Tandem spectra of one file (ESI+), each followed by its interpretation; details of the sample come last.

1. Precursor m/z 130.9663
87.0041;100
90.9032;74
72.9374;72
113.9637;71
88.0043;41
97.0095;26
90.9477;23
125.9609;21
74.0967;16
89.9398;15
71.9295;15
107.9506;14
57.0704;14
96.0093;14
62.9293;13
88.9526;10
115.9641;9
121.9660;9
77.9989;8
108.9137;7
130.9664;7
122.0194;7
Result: Probably not a sample metabolite as such: iron adduct ion, FeC2H5NO2+. Retention time: 373 s.

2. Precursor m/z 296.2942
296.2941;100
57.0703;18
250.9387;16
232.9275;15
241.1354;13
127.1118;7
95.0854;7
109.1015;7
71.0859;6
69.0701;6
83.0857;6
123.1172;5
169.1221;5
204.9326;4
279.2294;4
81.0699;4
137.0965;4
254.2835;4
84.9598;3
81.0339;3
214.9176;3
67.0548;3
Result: Likely inorganic or metal-containing ion. This scan alone may not settle the call. Retention time: 374 s.

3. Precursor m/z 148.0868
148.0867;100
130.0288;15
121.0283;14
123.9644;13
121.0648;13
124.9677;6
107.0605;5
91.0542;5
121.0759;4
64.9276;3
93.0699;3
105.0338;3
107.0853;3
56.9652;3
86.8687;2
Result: Ion formula C8H10N3+; adduct and structure open. This scan alone may not settle the call. Retention time: 374 s.

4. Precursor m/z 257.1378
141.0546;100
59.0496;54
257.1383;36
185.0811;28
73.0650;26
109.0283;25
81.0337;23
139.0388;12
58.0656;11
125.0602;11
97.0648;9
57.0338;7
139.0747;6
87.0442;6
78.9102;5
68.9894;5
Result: Low-mass fragments fit 141.0546 C7H9O3+, 139.0388 C7H7O3+, 125.0602 C7H9O2+, 109.0283 C6H5O2+, 97.0648 C6H9O+, 87.0442 C4H7O2+, 81.0337 C5H5O+, 73.0650 C4H9O+, 59.0496 C3H7O+, 58.0656 C3H8N+, 57.0338 C3H5O+. No formula scored well. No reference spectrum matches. Retention time: 374 s.

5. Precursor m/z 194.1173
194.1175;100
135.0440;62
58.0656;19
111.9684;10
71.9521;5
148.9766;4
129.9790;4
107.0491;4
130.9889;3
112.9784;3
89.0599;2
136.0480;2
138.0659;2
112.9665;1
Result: C11H16NO2+; most likely C11H16NO2 as [M]+. No structure assigned. Retention time: 375 s.
Peak formulas, by exact mass: 58.0656 C3H8N+ | 107.0491 C7H7O+ (loss of C4H9NO) | 135.0440 C8H7O2+ (loss of C3H9N) | 194.1175 precursor
Chance of each structure for C11H16NO2 [M]+: (4-carboxyphenyl)methyl-trimethylazanium, C[N+](C)(C)Cc1ccc(C(=O)O)cc1 48% | (3-carboxyphenyl)methyl-trimethylazanium, C[N+](C)(C)Cc1cccc(C(=O)O)c1 3% | something else 49%

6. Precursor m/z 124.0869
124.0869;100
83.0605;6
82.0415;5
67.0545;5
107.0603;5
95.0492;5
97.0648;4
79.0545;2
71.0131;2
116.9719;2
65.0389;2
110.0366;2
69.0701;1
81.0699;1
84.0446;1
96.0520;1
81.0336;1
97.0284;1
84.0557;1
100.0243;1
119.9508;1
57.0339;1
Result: Ion formula C6H10N3+; adduct and structure open. Retention time: 376 s.

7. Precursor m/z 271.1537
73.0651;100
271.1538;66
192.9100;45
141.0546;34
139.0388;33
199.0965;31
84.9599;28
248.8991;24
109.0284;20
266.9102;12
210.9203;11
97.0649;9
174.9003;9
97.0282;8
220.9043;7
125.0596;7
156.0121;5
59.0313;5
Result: Ion formula probably C14H23O5+. This ion alone may not settle the call. Retention time: 377 s.
Peak formulas, by exact mass: 73.0651 C4H9O+ | 97.0282 C5H5O2+ | 97.0649 C6H9O+ | 109.0284 C6H5O2+ | 125.0596 C7H9O2+ | 139.0388 C7H7O3+ | 141.0546 C7H9O3+ | 199.0965 C10H15O4+ (loss of C4H8O) | 271.1538 precursor

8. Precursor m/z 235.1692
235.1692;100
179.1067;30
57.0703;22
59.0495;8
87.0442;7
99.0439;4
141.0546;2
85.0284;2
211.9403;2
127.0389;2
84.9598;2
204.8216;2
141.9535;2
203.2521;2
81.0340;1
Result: [M+H]+ of C15H22O2, probably 3,5-Ditert-butyl-4-hydroxybenzaldehyde, CC(C)(C)c1cc(C=O)cc(C(C)(C)C)c1O. Retention time: 378 s.
Peak formulas, by exact mass: 57.0703 C4H9+ (*C(C)(C)C) | 59.0495 C3H7O+ | 81.0340 C5H5O+ | 85.0284 C4H5O2+ | 87.0442 C4H7O2+ | 99.0439 C5H7O2+ | 179.1067 C11H15O2+ (*c1cc(C=O)cc(C(C)(C)C)c1O) | 235.1692 precursor
Chance of each structure for C15H22O2 [M+H]+: 3,5-Ditert-butyl-4-hydroxybenzaldehyde, CC(C)(C)c1cc(C=O)cc(C(C)(C)C)c1O 78% | 3,5-Di-tert-butylsalicylaldehyde, CC(C)(C)c1cc(C=O)c(O)c(C(C)(C)C)c1 12% | something else 10%

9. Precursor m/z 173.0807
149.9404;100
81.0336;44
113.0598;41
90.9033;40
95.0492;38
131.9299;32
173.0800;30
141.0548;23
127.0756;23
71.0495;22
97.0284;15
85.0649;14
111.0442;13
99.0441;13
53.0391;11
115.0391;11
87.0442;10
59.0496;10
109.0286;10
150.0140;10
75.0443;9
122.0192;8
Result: Ion formula probably C8H13O4+. Retention time: 379 s.
Peak formulas, by exact mass: 53.0391 C4H5+ | 59.0496 C3H7O+ | 71.0495 C4H7O+ | 75.0443 C3H7O2+ (loss of C5H6O2) | 81.0336 C5H5O+ (loss of C3H8O3) | 85.0649 C5H9O+ (loss of C3H4O3) | 87.0442 C4H7O2+ (loss of C4H6O2) | 95.0492 C6H7O+ (loss of C2H6O3) | 97.0284 C5H5O2+ (loss of C3H8O2) | 99.0441 C5H7O2+ (loss of C3H6O2) | 109.0286 C6H5O2+ (loss of C2H8O2) | 111.0442 C6H7O2+ (loss of C2H6O2) | 113.0598 C6H9O2+ (loss of C2H4O2) | 115.0391 C5H7O3+ (loss of C3H6O) | 127.0756 C7H11O2+ (loss of CH2O2) | 141.0548 C7H9O3+ (loss of CH4O) | 173.0800 precursor

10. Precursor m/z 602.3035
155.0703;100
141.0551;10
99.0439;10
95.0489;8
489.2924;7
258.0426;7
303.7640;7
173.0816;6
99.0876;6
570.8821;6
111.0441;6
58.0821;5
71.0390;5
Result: C25H48NO15+; most likely C25H44O15 as [M+NH4]+. No structure assigned. Retention time: 380 s.
Peak formulas, by exact mass: 95.0489 C6H7O+ | 99.0439 C5H7O2+ | 111.0441 C6H7O2+ | 141.0551 C7H9O3+ | 155.0703 C8H11O3+ | 173.0816 C8H13O4+

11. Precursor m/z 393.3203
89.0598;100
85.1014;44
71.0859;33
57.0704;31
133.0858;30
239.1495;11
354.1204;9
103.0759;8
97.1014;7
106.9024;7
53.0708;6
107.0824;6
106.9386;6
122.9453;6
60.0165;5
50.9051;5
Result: Tentatively 2-[2-[2-[2-(2-undecoxyethoxy)ethoxy]ethoxy]ethoxy]ethanol, CCCCCCCCCCCOCCOCCOCCOCCOCCO or a related isomer (C21H44O6, [M+H]+). Retention time: 381 s.
Peak formulas, by exact mass: 57.0704 C4H9+ | 71.0859 C5H11+ | 85.1014 C6H13+ | 97.1014 C7H13+ | 103.0759 C5H11O2+ | 239.1495 C10H23O6+
Chance of each structure for C21H44O6 [M+H]+: 2-[2-[2-[2-(2-undecoxyethoxy)ethoxy]ethoxy]ethoxy]ethanol, CCCCCCCCCCCOCCOCCOCCOCCOCCO 69% | something else 31%

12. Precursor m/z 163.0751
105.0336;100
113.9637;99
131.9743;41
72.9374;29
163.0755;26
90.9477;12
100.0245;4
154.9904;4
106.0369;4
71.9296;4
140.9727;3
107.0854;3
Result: Ion formula C10H11O2+; adduct and structure open. Much of the strong signal is not assigned to this ion. Retention time: 381 s.

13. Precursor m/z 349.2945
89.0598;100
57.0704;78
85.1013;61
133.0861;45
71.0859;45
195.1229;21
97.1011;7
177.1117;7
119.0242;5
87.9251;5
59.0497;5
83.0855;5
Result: Likely 2-[2-[2-(2-undecoxyethoxy)ethoxy]ethoxy]ethanol, CCCCCCCCCCCOCCOCCOCCOCCO or a close isomer (C19H40O5, [M+H]+). Retention time: 382 s.
Peak formulas, by exact mass: 57.0704 C4H9+ | 59.0497 C3H7O+ | 71.0859 C5H11+ | 83.0855 C6H11+ | 85.1013 C6H13+ | 97.1011 C7H13+ | 195.1229 C8H19O5+
Chance of each structure for C19H40O5 [M+H]+: 2-[2-[2-(2-undecoxyethoxy)ethoxy]ethoxy]ethanol, CCCCCCCCCCCOCCOCCOCCOCCO 72% | something else 28%

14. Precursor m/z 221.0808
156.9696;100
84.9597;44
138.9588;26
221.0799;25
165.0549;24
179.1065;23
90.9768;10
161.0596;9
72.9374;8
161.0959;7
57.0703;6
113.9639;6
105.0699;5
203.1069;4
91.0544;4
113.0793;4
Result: Ion formula C12H13O4+; adduct and structure open. This scan alone may not settle the call. Much of the strong signal is not assigned to this ion. Retention time: 383 s.

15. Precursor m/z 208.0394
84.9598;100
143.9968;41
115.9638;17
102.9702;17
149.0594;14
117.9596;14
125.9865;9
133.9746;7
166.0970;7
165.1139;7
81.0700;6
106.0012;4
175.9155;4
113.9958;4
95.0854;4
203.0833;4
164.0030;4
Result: Probably not a sample metabolite as such: calcium adduct ion, CaC7H10N3O2+. Retention time: 384 s.

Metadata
Species: Homo sapiens
Instrument: Q Exactive
Preparation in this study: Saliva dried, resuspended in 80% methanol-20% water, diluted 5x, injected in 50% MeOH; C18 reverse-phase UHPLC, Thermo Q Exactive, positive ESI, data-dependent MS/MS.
Material: saliva
Time: waking
Extract: 80% methanol
Dataset: SEED - Saliva Dataset
Keywords: saliva, human, SEED
